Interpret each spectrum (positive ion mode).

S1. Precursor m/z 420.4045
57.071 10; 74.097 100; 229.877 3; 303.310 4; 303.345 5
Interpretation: By mass alone: 74.097 C4H12N+, 57.071 C4H9+. Retention time: 11.1 min.

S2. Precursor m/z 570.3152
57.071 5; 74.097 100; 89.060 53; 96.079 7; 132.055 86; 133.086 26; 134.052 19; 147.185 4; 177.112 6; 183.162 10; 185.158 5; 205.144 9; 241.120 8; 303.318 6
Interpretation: By mass alone: 133.086 C6H13O3+, 89.060 C4H9O2+, 74.097 C4H12N+. Possible markers: 133.086 (polyethylene glycol unit), 89.060 (polyethylene glycol unit). Retention time: 11.1 min.

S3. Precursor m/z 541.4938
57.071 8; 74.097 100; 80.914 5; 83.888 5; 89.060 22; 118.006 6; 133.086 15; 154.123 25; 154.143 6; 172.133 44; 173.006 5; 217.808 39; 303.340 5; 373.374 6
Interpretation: By mass alone: 172.133 C9H18NO2+, 154.123 C9H16NO+, 133.086 C6H13O3+, 89.060 C4H9O2+, 74.097 C4H12N+. Possible markers: 89.060 (polyethylene glycol unit). Retention time: 11.1 min.

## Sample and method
Source given for the study: environmental samples
Acquired on: Q Exactive
Study design: Marine dissolved organic matter was solid-phase extracted (PPL) from seawater samples collected during the EXPORTS field campaign, including CTD casts and shipboard incubation experiments.
This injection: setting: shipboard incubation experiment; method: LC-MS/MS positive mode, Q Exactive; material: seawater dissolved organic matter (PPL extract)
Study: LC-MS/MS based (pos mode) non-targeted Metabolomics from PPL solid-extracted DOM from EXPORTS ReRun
